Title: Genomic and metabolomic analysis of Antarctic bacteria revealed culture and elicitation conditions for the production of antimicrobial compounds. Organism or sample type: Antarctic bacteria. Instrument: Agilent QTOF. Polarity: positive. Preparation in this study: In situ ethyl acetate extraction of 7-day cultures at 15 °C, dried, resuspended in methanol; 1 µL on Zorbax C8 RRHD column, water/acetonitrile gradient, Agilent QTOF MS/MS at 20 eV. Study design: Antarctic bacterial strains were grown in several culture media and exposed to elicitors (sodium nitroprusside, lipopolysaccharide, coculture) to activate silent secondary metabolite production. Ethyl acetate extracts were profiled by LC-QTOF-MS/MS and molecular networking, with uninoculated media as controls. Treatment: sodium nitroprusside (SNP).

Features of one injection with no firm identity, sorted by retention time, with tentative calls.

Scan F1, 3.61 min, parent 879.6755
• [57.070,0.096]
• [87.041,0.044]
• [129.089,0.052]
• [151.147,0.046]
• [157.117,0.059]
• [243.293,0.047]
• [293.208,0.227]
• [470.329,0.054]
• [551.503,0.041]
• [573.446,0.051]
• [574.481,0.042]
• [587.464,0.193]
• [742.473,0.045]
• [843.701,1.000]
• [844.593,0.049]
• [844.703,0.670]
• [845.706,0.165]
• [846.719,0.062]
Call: Precursor loses HCl to 843.701. By mass alone: 57.070 C4H9+. Formula: undetermined. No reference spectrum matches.

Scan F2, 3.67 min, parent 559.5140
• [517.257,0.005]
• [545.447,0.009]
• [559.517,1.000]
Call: Best ion formula, uncertain: C34H68N2NaO2+. Another ion of the same compound would help confirm this.

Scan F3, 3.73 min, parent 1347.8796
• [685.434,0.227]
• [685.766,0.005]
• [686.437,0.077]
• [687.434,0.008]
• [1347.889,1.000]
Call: Ion formula C84H126NaO8P2+; adduct and structure open. Another ion of the same compound would help confirm this.

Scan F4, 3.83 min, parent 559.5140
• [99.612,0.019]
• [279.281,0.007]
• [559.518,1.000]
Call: Ion formula C34H68N2NaO2+; adduct and structure open. Another ion of the same compound would help confirm this.

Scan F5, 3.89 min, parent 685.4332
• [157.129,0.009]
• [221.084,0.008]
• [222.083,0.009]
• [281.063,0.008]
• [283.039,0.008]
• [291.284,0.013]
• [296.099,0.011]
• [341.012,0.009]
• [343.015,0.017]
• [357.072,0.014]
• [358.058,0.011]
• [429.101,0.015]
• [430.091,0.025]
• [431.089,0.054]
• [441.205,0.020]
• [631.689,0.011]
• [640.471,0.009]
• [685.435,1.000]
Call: Best ion formula, uncertain: C42H63NaO4P+. Another ion of the same compound would help confirm this.

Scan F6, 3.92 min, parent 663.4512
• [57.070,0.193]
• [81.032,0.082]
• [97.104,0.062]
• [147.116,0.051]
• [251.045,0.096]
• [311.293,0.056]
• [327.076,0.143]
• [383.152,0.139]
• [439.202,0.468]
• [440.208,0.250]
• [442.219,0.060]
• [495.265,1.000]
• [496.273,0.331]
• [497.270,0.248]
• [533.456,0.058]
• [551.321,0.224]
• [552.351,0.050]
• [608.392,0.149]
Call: Likely Tris(2,4-di-tert-butylphenyl)phosphate, CC(C)(C)c1ccc(OP(=O)(Oc2ccc(C(C)(C)C)cc2C(C)(C)C)Oc2ccc(C(C)(C)C)cc2C(C)(C)C)c(C(C)(C)C)c1 (C42H63O4P, [M+H]+). Class: Organic phosphoric acids and derivatives.
Ranked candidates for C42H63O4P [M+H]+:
Tris(2,4-di-tert-butylphenyl)phosphate, CC(C)(C)c1ccc(OP(=O)(Oc2ccc(C(C)(C)C)cc2C(C)(C)C)Oc2ccc(C(C)(C)C)cc2C(C)(C)C)c(C(C)(C)C)c1 78%
something else 22%

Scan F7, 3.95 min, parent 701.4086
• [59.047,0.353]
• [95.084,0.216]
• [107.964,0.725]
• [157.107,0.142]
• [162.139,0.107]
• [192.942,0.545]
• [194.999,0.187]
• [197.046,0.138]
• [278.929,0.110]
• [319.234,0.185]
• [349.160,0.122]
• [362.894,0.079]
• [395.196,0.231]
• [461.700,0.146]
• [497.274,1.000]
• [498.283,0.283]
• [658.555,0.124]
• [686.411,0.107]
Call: Best ion formula, uncertain: C42H63KO4P+. Another ion of the same compound would help confirm this.

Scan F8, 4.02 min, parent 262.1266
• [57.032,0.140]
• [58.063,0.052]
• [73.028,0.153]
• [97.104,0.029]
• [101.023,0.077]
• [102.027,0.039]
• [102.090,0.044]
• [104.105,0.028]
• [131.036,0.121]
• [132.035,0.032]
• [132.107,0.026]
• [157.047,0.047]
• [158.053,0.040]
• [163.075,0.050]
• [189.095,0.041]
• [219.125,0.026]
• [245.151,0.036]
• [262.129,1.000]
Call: Best ion formula, uncertain: C11H20NO6+. This scan alone may not settle the call.
